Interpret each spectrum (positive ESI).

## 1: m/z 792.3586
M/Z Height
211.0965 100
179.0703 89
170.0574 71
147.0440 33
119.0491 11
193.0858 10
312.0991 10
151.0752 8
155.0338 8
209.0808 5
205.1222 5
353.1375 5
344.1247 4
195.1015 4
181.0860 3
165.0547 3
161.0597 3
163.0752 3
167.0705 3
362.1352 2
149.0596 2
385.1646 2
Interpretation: Small ions: 155.0338 C7H7O4+, 151.0752 C9H11O2+. RT = 9.0 min

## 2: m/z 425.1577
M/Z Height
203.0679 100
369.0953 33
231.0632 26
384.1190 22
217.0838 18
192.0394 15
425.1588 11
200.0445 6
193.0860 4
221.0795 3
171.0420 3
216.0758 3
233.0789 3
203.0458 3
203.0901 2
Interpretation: Tentative composition C22H26NaO7+. (p = 0.61). RT = 9.0 min.
Annotated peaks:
- 425.1588 = C22H26NaO7+ (precursor)
- 369.0953 = C18H18NaO7+ (C4H8 lost)
- 231.0632 = C11H12NaO4+ (C11H14O3 lost)
- 217.0838 = C11H14NaO3+
- 203.0679 = C10H12NaO3+
- 193.0860 = C11H13O3+
- 192.0394 = C8H9NaO4+•
Possible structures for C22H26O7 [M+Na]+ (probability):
- C=CCC12CC(OC)C(=O)C(OC)=C1OC(c1cc(OC)c3c(c1)OCO3)C2C (0.11)
- something else (0.89)

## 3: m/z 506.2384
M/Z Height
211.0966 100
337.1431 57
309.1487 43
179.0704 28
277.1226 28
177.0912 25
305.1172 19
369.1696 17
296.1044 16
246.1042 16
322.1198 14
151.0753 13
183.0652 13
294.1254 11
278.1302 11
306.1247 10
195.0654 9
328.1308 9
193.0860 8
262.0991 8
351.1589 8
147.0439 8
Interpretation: Tentative composition C26H36NO9+. (p = 0.81). RT = 9.0 min.
Annotated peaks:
- 369.1696 = C22H25O5+ (C4H11NO4 lost)
- 309.1487 = C20H21O3+ (C6H15NO6 lost)
- 296.1044 = C18H16O4+•
- 294.1254 = C19H18O3+•
- 278.1302 = C19H18O2+•
- 277.1226 = C19H17O2+
- 246.1042 = C18H14O+•
- 211.0966 = C11H15O4+
- 195.0654 = C10H11O4+
- 193.0860 = C11H13O3+
- 183.0652 = C9H11O4+
- 179.0704 = C10H11O3+
- 177.0912 = C11H13O2+
- 151.0753 = C9H11O2+
- 147.0439 = C9H7O2+

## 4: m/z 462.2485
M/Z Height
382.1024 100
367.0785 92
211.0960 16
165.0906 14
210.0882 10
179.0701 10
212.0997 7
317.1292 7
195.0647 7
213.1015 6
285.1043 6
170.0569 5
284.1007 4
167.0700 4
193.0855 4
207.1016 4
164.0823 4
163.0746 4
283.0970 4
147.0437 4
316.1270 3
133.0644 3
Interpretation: Ion formula C25H36NO7+; adduct and structure open. A better scan would help confirm this. Some main peaks are unassigned, so the spectrum may be mixed. RT = 9.0 min

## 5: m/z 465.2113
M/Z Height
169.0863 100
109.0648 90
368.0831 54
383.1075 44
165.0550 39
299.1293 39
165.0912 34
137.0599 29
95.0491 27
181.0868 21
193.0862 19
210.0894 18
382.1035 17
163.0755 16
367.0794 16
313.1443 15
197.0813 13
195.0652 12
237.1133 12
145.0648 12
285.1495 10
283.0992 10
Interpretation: Ion C24H33O9+, likely [M+H]+ of C24H32O9; structure open. (p = 0.78). RT = 9.0 min.
Annotated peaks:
- 210.0894 = C11H14O4+•
- 197.0813 = C10H13O4+
- 195.0652 = C10H11O4+
- 193.0862 = C11H13O3+
- 169.0863 = C9H13O3+
- 165.0912 = C10H13O2+
- 165.0550 = C9H9O3+
- 163.0755 = C10H11O2+
- 145.0648 = C10H9O+
- 137.0599 = C8H9O2+
- 109.0648 = C7H9O+
- 95.0491 = C6H7O+

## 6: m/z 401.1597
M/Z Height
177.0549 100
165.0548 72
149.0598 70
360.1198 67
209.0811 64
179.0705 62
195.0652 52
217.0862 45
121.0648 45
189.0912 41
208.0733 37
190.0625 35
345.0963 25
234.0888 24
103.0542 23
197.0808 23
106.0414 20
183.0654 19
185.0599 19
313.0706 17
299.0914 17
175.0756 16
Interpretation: [M+H]+ of C22H24O7; a weak lead is C=CCC12C=C(OC)C(=O)C(OC)=C1OC(c1cc(OC)c3c(c1)OCO3)C2C or something close to it. (p = 0.50). RT = 9.1 min.
Annotated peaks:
- 360.1198 = C19H20O7+•
- 345.0963 = C18H17O7+ (C4H8 lost)
- 313.0706 = C17H13O6+ (C5H12O lost)
- 299.0914 = C17H15O5+ (C5H10O2 lost)
- 234.0888 = C13H14O4+•
- 217.0862 = C13H13O3+ (C9H12O4 lost)
- 209.0811 = C11H13O4+ (C11H12O3 lost)
- 208.0733 = C11H12O4+•
- 197.0808 = C10H13O4+
- 195.0652 = C10H11O4+
- 190.0625 = C11H10O3+•
- 189.0912 = C12H13O2+
- 185.0599 = C12H9O2+
- 183.0654 = C9H11O4+
- 179.0705 = C10H11O3+
- 177.0549 = C10H9O3+
- 175.0756 = C11H11O2+
- 165.0548 = C9H9O3+
- 149.0598 = C9H9O2+
- 121.0648 = C8H9O+
- 106.0414 = C7H6O+•
- 103.0542 = C8H7+
Possible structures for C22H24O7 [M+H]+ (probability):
- C=CCC12C=C(OC)C(=O)C(OC)=C1OC(c1cc(OC)c3c(c1)OCO3)C2C (0.05)
- C=CCOc1c(OC)cc2c(c1OC)OC(c1cc(OC)c3c(c1)OCO3)C2C (0.05)
- something else (0.90)

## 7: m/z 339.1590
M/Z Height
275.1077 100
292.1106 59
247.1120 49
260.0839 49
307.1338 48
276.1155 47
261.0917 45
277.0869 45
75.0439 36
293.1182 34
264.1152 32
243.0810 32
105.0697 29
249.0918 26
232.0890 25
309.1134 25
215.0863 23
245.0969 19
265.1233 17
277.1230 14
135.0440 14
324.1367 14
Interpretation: Tentative composition C21H23O4+. RT = 9.1 min

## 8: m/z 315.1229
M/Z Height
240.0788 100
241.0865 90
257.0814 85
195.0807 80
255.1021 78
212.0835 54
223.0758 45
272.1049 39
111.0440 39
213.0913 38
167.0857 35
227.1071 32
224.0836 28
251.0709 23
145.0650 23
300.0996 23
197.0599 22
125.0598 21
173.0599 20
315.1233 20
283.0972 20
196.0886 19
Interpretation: Ion C18H19O5+, likely [M+H]+ of C18H18O5; structure open. (p = 0.84). RT = 9.1 min.
Annotated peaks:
- 315.1233 = C18H19O5+ (precursor)
- 300.0996 = C17H16O5+•
- 283.0972 = C17H15O4+ (CH4O lost)
- 272.1049 = C16H16O4+•
- 257.0814 = C15H13O4+ (C3H6O lost)
- 255.1021 = C16H15O3+ (C2H4O2 lost)
- 251.0709 = C16H11O3+ (C2H8O2 lost)
- 241.0865 = C15H13O3+ (C3H6O2 lost)
- 240.0788 = C15H12O3+•
- 227.1071 = C15H15O2+ (C3H4O3 lost)
- 224.0836 = C15H12O2+•
- 223.0758 = C15H11O2+ (C3H8O3 lost)
- 213.0913 = C14H13O2+ (C4H6O3 lost)
- 212.0835 = C14H12O2+•
- 197.0599 = C13H9O2+ (C5H10O3 lost)
- 196.0886 = C14H12O+•
- 195.0807 = C14H11O+ (C4H8O4 lost)
- 173.0599 = C11H9O2+ (C7H10O3 lost)
- 167.0857 = C13H11+ (C5H8O5 lost)
- 145.0650 = C10H9O+ (C8H10O4 lost)
- 125.0598 = C7H9O2+ (C11H10O3 lost)
- 111.0440 = C6H7O2+
Possible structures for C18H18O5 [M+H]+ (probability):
- COC1=CC(=CC=C2C=C(OC)C(=O)C(OC)=C2)C=C(C)C1=O (0.05)
- COC1=CC(=O)C(C=Cc2cc(C)c(OC)c(OC)c2)=CC1=O (0.05)
- Stemofuran p, COc1cc(OC)c(C)c(-c2cc3c(O)cc(OC)cc3o2)c1 (0.03)
- something else (0.87)

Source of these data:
Species: Piper
Mass spectrometer: Orbitrap ID-X
Preparation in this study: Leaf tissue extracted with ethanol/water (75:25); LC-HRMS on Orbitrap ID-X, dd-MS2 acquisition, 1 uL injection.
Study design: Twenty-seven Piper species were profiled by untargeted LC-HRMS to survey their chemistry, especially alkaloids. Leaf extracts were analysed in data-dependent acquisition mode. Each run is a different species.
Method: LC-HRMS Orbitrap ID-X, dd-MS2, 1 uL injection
Material: leaf
Extract: ethanol/water 75:25
Data set: Piper Plants LC-HRMS Screening
Tags: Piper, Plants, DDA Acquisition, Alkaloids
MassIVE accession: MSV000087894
